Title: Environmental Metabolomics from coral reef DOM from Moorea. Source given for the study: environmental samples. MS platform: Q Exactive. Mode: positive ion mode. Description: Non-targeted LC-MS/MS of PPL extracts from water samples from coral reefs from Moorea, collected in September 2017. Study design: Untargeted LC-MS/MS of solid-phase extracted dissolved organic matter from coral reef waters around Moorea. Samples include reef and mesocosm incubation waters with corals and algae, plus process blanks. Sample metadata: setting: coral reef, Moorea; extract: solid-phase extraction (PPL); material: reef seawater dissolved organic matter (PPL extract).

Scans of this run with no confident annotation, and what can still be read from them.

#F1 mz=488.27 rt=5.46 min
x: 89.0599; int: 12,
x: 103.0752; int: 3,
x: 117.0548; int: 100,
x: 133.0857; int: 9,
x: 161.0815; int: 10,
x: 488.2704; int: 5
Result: Low-mass fragments fit 133.0857 C6H13O3+, 117.0548 C5H9O3+, 89.0599 C4H9O2+.

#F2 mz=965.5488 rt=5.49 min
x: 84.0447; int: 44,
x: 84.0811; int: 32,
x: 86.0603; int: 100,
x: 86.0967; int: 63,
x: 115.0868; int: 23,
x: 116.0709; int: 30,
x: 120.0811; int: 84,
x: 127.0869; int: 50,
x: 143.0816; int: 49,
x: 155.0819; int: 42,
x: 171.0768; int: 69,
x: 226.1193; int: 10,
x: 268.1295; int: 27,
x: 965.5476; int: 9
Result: Low-mass fragments fit 171.0768 C7H11N2O3+, 155.0819 C7H11N2O2+, 143.0816 C6H11N2O2+, 127.0869 C6H11N2O+, 120.0811 C8H10N+, 116.0709 C5H10NO2+, 115.0868 C5H11N2O+, 86.0967 C5H12N+, 86.0603 C4H8NO+, 84.0811 C5H10N+, 84.0447 C4H6NO+.

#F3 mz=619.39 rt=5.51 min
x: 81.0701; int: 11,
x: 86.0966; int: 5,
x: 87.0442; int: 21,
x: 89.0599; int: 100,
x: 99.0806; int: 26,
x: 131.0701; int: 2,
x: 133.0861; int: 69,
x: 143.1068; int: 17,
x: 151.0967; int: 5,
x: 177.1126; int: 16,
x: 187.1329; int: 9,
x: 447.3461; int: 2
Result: Low-mass fragments fit 143.1068 C8H15O2+, 133.0861 C6H13O3+, 99.0806 C6H11O+, 89.0599 C4H9O2+, 87.0442 C4H7O2+, 81.0701 C6H9+.

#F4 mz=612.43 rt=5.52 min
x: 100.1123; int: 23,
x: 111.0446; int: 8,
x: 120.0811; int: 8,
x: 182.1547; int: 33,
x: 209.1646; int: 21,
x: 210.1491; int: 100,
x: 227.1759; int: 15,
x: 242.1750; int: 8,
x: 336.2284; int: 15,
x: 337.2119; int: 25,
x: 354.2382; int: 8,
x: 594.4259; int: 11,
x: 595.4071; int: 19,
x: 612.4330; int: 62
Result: Low-mass fragments fit 120.0811 C8H10N+, 111.0446 C6H7O2+, 100.1123 C6H14N+.

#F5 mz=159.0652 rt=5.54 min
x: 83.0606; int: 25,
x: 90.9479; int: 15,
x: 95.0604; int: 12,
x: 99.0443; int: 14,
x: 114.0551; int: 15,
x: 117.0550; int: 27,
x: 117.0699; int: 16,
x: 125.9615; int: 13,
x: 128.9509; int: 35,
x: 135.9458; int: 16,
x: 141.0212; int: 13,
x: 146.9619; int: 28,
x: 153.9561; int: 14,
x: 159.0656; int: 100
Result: Low-mass fragments fit 117.0550 C5H9O3+, 114.0551 C5H8NO2+, 99.0443 C5H7O2+, 95.0604 C5H7N2+, 83.0606 C4H7N2+.

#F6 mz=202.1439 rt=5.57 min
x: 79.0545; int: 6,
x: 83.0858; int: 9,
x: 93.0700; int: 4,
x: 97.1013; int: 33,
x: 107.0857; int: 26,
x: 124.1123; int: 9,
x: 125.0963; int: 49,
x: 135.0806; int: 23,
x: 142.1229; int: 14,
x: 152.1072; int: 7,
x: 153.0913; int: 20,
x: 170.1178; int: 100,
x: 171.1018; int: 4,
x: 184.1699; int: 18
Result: Low-mass fragments fit 170.1178 C9H16NO2+, 142.1229 C8H16NO+, 125.0963 C8H13O+, 124.1123 C8H14N+, 97.1013 C7H13+, 83.0858 C6H11+.

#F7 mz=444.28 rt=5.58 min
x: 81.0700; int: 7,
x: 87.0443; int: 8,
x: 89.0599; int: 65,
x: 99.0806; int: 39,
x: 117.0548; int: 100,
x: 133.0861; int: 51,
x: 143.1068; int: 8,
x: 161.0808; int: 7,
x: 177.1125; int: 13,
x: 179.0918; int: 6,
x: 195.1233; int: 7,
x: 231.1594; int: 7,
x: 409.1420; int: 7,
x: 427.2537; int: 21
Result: Low-mass fragments fit 143.1068 C8H15O2+, 133.0861 C6H13O3+, 117.0548 C5H9O3+, 99.0806 C6H11O+, 89.0599 C4H9O2+, 87.0443 C4H7O2+, 81.0700 C6H9+.

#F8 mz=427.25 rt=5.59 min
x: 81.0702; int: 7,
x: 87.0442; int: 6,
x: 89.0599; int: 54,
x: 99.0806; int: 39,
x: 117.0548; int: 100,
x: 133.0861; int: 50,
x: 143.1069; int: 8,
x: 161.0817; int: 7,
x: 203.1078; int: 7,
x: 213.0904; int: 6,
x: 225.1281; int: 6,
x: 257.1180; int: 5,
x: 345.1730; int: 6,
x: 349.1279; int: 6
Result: Low-mass fragments fit 143.1069 C8H15O2+, 133.0861 C6H13O3+, 117.0548 C5H9O3+, 99.0806 C6H11O+, 89.0599 C4H9O2+, 87.0442 C4H7O2+, 81.0702 C6H9+.

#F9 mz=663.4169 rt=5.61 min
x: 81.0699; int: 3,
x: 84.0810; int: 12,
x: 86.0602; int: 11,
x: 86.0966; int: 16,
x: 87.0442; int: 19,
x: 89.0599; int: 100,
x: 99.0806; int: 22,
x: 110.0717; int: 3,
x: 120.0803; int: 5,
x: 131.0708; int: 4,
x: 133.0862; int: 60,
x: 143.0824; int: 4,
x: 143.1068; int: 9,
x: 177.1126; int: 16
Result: Low-mass fragments fit 143.1068 C8H15O2+, 133.0862 C6H13O3+, 120.0803 C8H10N+, 99.0806 C6H11O+, 89.0599 C4H9O2+, 87.0442 C4H7O2+, 86.0966 C5H12N+, 86.0602 C4H8NO+, 84.0810 C5H10N+.

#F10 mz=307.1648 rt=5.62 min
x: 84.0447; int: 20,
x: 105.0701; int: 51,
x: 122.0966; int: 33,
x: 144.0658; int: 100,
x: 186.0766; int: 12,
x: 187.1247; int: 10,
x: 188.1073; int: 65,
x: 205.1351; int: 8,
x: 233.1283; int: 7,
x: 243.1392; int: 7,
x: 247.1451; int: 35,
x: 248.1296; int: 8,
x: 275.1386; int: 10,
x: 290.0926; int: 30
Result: Low-mass fragments fit 144.0658 C6H10NO3+, 122.0966 C8H12N+, 105.0701 C8H9+, 84.0447 C4H6NO+.

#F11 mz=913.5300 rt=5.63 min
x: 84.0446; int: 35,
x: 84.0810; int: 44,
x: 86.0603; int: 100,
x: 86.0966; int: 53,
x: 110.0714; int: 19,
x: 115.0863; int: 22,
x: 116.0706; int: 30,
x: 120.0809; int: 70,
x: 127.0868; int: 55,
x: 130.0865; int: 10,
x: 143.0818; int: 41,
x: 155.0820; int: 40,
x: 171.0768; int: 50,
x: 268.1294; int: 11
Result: Low-mass fragments fit 171.0768 C7H11N2O3+, 155.0820 C7H11N2O2+, 143.0818 C6H11N2O2+, 130.0865 C6H12NO2+, 127.0868 C6H11N2O+, 120.0809 C8H10N+, 116.0706 C5H10NO2+, 115.0863 C5H11N2O+, 110.0714 C5H8N3+, 86.0966 C5H12N+, 86.0603 C4H8NO+, 84.0810 C5H10N+, 84.0446 C4H6NO+.

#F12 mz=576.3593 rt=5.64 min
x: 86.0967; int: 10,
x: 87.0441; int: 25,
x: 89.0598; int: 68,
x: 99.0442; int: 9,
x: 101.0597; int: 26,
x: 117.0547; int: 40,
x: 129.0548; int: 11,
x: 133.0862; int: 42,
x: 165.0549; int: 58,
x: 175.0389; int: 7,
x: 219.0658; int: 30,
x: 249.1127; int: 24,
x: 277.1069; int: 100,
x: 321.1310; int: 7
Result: Low-mass fragments fit 133.0862 C6H13O3+, 129.0548 C6H9O3+, 117.0547 C5H9O3+, 101.0597 C5H9O2+, 99.0442 C5H7O2+, 89.0598 C4H9O2+, 87.0441 C4H7O2+, 86.0967 C5H12N+.

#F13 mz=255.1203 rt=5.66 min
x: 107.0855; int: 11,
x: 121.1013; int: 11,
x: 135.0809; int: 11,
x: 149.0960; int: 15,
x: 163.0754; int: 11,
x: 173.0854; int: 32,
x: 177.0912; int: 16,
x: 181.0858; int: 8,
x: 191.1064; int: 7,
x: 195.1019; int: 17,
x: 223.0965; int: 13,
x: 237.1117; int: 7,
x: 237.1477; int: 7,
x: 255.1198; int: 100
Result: Unknown.

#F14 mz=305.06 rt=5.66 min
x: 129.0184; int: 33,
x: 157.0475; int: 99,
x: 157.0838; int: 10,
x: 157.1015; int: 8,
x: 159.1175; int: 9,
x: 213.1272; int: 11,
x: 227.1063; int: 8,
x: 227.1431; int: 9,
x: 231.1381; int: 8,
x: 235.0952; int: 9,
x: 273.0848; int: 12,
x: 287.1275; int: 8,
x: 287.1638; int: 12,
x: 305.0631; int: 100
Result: Low-mass fragments fit 157.1015 C12H13+, 129.0184 C5H5O4+.

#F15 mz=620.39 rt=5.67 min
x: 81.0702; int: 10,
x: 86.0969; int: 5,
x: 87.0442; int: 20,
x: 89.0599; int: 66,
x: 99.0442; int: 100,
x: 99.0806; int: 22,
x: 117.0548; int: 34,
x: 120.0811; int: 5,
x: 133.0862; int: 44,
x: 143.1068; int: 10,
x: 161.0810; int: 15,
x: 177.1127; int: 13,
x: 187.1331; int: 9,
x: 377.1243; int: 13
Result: Low-mass fragments fit 161.0810 C7H13O4+, 143.1068 C8H15O2+, 133.0862 C6H13O3+, 117.0548 C5H9O3+, 99.0806 C6H11O+, 99.0442 C5H7O2+, 89.0599 C4H9O2+, 87.0442 C4H7O2+, 81.0702 C6H9+.
